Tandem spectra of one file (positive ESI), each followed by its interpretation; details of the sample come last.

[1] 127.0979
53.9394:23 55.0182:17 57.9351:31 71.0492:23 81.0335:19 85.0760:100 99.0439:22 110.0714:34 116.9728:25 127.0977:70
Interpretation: C5H11N4+; most likely C5H10N4 as [M+H]+. No structure assigned. Retention 3.4 min.

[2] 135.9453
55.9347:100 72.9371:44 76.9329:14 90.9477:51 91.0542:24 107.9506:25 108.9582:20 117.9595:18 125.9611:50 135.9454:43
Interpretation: Likely inorganic or metal-containing ion. Estimated probability 0.80. Retention 3.4 min.

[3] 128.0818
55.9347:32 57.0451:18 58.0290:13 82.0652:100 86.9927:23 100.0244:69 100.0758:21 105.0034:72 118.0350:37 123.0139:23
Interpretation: Tentative composition C5H10N3O+. Retention 3.4 min.

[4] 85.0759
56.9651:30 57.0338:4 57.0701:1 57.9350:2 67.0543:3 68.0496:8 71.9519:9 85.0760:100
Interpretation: Tentative composition C4H9N2+. Retention 3.4 min.

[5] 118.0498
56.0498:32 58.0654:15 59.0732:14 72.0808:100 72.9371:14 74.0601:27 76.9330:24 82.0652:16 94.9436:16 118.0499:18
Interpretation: C4H8NO3+; most likely C4H7NO3 as [M+H]+. No structure assigned. Retention 3.4 min.

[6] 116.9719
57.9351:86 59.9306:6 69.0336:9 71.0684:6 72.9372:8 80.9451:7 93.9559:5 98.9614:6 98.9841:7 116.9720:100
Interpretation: Likely inorganic or metal-containing ion. Estimated probability 0.80. Retention 3.4 min.

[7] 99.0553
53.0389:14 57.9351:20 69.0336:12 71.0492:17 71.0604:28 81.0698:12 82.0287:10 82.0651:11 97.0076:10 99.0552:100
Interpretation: The ion is C4H7N2O+. Retention 3.4 min.

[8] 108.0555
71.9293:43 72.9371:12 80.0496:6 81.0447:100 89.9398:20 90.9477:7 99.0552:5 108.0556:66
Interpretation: C5H6N3+; most likely C5H5N3 as [M+H]+. No structure assigned. Estimated probability 0.89. Retention 3.4 min.
Chance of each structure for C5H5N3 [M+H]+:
- 7% 2-(1H-pyrazol-5-yl)acetonitrile, N#CCc1ccn[nH]1
- 7% 2-(1H-imidazol-5-yl)acetonitrile, N#CCc1cnc[nH]1
- 86% not listed
Annotated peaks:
- 81.0447 C4H5N2+ loss of HCN
- 108.0556 C5H6N3+ precursor

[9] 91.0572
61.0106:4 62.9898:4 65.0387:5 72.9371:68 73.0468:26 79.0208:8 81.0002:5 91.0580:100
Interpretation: Precursor loses H2O to 73.0468. No formula scored well. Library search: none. Retention 3.5 min.

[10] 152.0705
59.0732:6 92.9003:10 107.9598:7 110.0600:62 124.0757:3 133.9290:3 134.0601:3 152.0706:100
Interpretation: [M+H]+ of C8H9NO2, probably Acetaminophen, CC(=O)Nc1ccc(O)cc1. Estimated probability 0.72. Retention 3.5 min.
Chance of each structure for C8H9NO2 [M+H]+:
- 72% Acetaminophen, CC(=O)Nc1ccc(O)cc1
- 28% not listed
Annotated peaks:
- 110.0600 C6H8NO+ loss of C2H2O
- 124.0757 C7H10NO+ loss of CO
- 134.0601 C8H8NO+ loss of H2O
- 152.0706 C8H10NO2+ precursor

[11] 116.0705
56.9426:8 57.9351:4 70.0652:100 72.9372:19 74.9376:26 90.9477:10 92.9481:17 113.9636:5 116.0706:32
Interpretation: [M+H]+ of C5H9NO2, probably Proline, O=C(O)C1CCCN1. Estimated probability 0.82. Retention 3.5 min.
Chance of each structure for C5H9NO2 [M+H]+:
- 82% Proline, O=C(O)C1CCCN1
- 18% not listed
Annotated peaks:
- 70.0652 C4H8N+ pyrrolinium (proline/pyrrolidine immonium)
- 116.0706 C5H10NO2+ precursor

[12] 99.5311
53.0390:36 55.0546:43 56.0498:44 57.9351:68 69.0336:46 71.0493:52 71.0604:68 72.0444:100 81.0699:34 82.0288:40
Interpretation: No formula scored well. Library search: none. Retention 3.5 min.

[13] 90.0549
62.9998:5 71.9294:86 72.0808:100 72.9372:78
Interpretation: Tentative composition C3H8NO2+. Much of the strong signal is not assigned to this ion. Retention 3.5 min.

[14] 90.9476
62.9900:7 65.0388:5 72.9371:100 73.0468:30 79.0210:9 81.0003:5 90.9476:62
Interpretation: Precursor loses H2O to 72.9371. No formula scored well. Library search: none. Retention 3.5 min.

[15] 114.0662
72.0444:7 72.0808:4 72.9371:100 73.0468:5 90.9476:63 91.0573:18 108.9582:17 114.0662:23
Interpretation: The ion is C4H8N3O+. A better scan would help confirm this. Much of the strong signal is not assigned to this ion. Retention 3.5 min.

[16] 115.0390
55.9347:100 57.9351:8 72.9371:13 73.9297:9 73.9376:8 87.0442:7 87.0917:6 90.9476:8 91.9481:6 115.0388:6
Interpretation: The ion is C5H7O3+. A better scan would help confirm this. Much of the strong signal is not assigned to this ion. Retention 3.5 min.

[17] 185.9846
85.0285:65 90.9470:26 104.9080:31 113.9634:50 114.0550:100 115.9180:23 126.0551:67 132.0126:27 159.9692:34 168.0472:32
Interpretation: Likely iron adduct ion: FeC5H8NO3+. A better scan would help confirm this. Estimated probability 0.89. Retention 3.5 min.

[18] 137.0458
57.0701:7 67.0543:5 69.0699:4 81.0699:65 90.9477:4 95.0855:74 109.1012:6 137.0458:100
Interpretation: C5H5N4O+; most likely C5H4N4O as [M+H]+. No structure assigned. Much of the strong signal is not assigned to this ion. Retention 3.5 min.

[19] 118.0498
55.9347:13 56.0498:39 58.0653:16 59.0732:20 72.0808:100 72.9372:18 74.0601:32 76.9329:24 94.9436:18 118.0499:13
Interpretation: C4H8NO3+; most likely C4H7NO3 as [M+H]+. No structure assigned. Retention 3.5 min.

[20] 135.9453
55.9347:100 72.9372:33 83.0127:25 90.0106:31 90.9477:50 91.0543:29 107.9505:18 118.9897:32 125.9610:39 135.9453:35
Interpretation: Likely inorganic or metal-containing ion. Estimated probability 0.80. Retention 3.5 min.

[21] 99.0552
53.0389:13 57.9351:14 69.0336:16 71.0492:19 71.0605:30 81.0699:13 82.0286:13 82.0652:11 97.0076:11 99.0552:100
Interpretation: The ion is C4H7N2O+. Retention 3.5 min.

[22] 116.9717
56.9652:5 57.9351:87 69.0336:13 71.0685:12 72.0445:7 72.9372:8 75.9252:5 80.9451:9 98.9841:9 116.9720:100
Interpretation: Likely inorganic or metal-containing ion. Estimated probability 0.80. Retention 3.5 min.

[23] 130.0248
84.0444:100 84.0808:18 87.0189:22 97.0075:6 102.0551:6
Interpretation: The ion is C3H4N3O3+. May be an in-source fragment. Much of the strong signal is not assigned to this ion. Retention 3.6 min.

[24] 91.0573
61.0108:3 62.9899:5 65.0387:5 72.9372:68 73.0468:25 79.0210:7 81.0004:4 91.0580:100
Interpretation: Precursor loses H2O to 73.0468. No formula scored well. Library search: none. Retention 3.6 min.

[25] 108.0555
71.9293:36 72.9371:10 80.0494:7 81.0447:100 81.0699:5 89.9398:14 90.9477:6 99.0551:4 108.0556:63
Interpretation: C5H6N3+; most likely C5H5N3 as [M+H]+. No structure assigned. Estimated probability 0.89. Retention 3.6 min.
Chance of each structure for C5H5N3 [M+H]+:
- 7% 2-(1H-pyrazol-5-yl)acetonitrile, N#CCc1ccn[nH]1
- 7% 2-(1H-imidazol-5-yl)acetonitrile, N#CCc1cnc[nH]1
- 86% not listed
Annotated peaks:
- 81.0447 C4H5N2+ loss of HCN
- 108.0556 C5H6N3+ precursor

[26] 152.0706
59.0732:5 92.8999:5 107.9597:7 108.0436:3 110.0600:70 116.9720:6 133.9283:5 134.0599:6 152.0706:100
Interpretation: [M+H]+ of C8H9NO2, probably Acetaminophen, CC(=O)Nc1ccc(O)cc1. Estimated probability 0.71. Retention 3.6 min.
Chance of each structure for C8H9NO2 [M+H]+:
- 71% Acetaminophen, CC(=O)Nc1ccc(O)cc1
- 29% not listed
Annotated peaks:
- 108.0436 C6H6NO+ loss of C2H4O
- 110.0600 C6H8NO+ loss of C2H2O
- 134.0599 C8H8NO+ loss of H2O
- 152.0706 C8H10NO2+ precursor

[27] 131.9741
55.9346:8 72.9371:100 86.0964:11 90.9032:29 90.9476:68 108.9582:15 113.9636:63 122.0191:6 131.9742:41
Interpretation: Likely inorganic or metal-containing ion. Estimated probability 0.80. Retention 3.6 min.

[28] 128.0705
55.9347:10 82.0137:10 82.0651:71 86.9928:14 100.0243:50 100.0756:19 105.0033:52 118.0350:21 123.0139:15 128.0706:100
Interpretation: The ion is C6H10NO2+. Retention 3.6 min.

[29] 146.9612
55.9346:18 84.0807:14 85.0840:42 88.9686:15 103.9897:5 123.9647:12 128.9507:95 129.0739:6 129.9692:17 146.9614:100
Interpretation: Likely inorganic or metal-containing ion. Estimated probability 0.65. Retention 3.6 min.

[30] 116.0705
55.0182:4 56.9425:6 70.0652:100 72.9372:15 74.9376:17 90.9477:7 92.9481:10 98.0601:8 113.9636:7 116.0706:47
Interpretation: [M+H]+ of C5H9NO2, probably Proline, O=C(O)C1CCCN1. Estimated probability 0.82. Retention 3.6 min.
Chance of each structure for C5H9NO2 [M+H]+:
- 82% Proline, O=C(O)C1CCCN1
- 18% not listed
Annotated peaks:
- 55.0182 C3H3O+ loss of C2H7NO
- 70.0652 C4H8N+ pyrrolinium (proline/pyrrolidine immonium)
- 98.0601 C5H8NO+ loss of H2O
- 116.0706 C5H10NO2+ precursor

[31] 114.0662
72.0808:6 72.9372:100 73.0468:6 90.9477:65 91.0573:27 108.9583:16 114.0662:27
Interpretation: The ion is C4H8N3O+. A better scan would help confirm this. Much of the strong signal is not assigned to this ion. Retention 3.6 min.

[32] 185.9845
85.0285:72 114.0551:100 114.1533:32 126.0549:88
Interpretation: Likely iron adduct ion: FeC5H8NO3+. A better scan would help confirm this. Estimated probability 0.89. Retention 3.6 min.

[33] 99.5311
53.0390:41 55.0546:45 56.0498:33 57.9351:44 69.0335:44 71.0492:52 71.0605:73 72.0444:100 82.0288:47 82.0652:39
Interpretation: No formula scored well. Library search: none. Retention 3.6 min.

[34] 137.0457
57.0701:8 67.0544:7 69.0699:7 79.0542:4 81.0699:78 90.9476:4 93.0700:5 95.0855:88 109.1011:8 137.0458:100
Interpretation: C5H5N4O+; most likely C5H4N4O as [M+H]+. No structure assigned. Much of the strong signal is not assigned to this ion. Retention 3.6 min.

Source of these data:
Species: Homo sapiens
Preparation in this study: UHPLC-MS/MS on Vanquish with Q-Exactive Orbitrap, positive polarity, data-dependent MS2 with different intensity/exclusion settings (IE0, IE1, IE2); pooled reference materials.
Material: serum
Method: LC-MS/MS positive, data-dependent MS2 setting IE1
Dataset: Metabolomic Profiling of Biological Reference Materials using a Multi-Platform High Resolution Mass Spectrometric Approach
